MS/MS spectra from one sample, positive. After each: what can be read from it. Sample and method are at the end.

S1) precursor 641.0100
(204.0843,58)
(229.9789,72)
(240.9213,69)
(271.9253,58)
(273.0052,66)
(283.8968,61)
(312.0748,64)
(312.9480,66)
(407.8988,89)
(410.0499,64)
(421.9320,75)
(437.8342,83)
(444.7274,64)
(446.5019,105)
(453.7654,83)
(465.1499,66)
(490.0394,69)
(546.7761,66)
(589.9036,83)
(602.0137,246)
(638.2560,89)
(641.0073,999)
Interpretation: Reads as inorganic or metal-containing ion. Confidence 0.65. Observed at 105 s.

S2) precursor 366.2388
(114.0862,47)
(122.0358,59)
(137.0600,297) [C8H9O2+]
(145.1061,42)
(163.0718,65) [C5H11N2O4+]
(171.0379,42)
(171.1487,49) [C9H19N2O+]
(201.0974,53)
(236.1281,999) [C13H18NO3+]
(236.9725,51)
(237.1113,44) [C13H17O4+]
(287.2740,53)
(288.0108,44)
(319.1951,75)
(321.1635,40)
(323.9109,63)
(337.2057,164)
(339.2195,93)
(342.8918,69)
(348.2314,51)
(359.2609,47)
(366.2401,922) [C19H32N3O4+ precursor]
Interpretation: C19H32N3O4+; most likely C19H31N3O4 as [M+H]+. No structure assigned. Confidence 0.78. Observed at 110 s.

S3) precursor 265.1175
(84.0445,137) [C4H6NO+]
(91.0534,192) [C7H7+]
(101.0729,70)
(109.1016,73) [C8H13+]
(121.0863,125) [C5H13O3+]
(130.0497,999) [C5H8NO3+]
(131.0504,125)
(140.9967,79)
(147.0749,166)
(148.0629,61)
(170.9731,122)
(205.9461,99)
(206.0103,52)
(206.0912,67)
(212.0633,61)
(229.0378,50)
(246.0264,102)
(247.1143,70)
(248.0879,114)
(250.1415,52)
(265.1146,154) [C13H17N2O4+ precursor]
Interpretation: Tentatively Phenylacetylglutamine, NC(=O)CCC(NC(=O)Cc1ccccc1)C(=O)O or a related isomer (C13H16N2O4, [M+H]+). This scan alone may not settle the call. Confidence 0.60. Observed at 103 s.
Chance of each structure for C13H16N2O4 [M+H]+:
  45% Phenylacetylglutamine, NC(=O)CCC(NC(=O)Cc1ccccc1)C(=O)O
  55% not listed

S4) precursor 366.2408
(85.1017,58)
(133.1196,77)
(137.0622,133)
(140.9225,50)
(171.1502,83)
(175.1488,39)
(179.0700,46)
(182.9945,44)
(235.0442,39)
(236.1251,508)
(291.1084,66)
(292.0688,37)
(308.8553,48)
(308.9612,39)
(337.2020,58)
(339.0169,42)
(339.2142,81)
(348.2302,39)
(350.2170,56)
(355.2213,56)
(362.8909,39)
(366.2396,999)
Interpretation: Composition C19H32N3O4+; not identified further. This scan alone may not settle the call. Observed at 111 s.

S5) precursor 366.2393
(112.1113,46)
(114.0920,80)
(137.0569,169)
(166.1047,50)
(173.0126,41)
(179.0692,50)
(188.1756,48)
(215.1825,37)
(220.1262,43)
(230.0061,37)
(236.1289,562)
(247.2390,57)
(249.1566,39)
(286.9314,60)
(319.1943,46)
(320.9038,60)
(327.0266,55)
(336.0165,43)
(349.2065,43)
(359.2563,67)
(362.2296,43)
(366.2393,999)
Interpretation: Composition C19H32N3O4+; not identified further. This scan alone may not settle the call. Observed at 111 s.

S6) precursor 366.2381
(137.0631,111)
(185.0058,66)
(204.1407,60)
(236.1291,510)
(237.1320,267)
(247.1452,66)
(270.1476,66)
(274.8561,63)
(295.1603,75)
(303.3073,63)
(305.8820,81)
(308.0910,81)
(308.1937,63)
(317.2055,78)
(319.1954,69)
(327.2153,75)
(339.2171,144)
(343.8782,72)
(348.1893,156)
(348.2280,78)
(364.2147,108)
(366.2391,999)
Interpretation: Composition C19H32N3O4+; not identified further. This scan alone may not settle the call. Observed at 107 s.

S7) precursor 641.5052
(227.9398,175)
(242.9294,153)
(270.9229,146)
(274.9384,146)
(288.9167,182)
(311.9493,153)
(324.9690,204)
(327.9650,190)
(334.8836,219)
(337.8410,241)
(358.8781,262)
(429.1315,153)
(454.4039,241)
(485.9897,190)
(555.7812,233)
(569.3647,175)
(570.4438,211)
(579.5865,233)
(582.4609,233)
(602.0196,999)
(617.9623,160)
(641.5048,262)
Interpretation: Reads as inorganic or metal-containing ion. Confidence 0.65. Observed at 99 s.

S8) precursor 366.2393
(105.0208,34)
(122.0302,39)
(137.0598,300) [C8H9O2+]
(138.0218,42)
(138.0673,56) [C8H10O2+•]
(147.1119,42) [C6H15N2O2+]
(178.0235,42) [C7H4N3O3+]
(179.0546,55)
(179.0724,64) [C13H9N+•]
(190.1365,42)
(221.0913,35) [C11H13N2O3+]
(224.0850,34)
(236.1280,474) [C13H18NO3+]
(305.0372,37)
(333.3909,50)
(337.2076,37)
(337.6623,64)
(338.2157,61)
(339.2234,68)
(341.1201,37)
(343.9409,35)
(366.2378,999) [C19H32N3O4+ precursor]
Interpretation: C19H32N3O4+; most likely C19H31N3O4 as [M+H]+. No structure assigned. Likely class: Phenols. This scan alone may not settle the call. Confidence 0.90. Observed at 109 s.
Chance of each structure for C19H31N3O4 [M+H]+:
  18% COc1cc(CCC(=O)NCCCNCCCCNC(C)=O)ccc1O (in silico)
  82% not listed

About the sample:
Sample origin: Homo sapiens
Mass spectrometer: impact
Sample: clinical group: healthy; extract: ethanol-water (9:1); time: day 18; material: feces; method: C18 reverse phase, ESI positive, Maxis Impact HD
Data set: Malawi Legume Study
Accession: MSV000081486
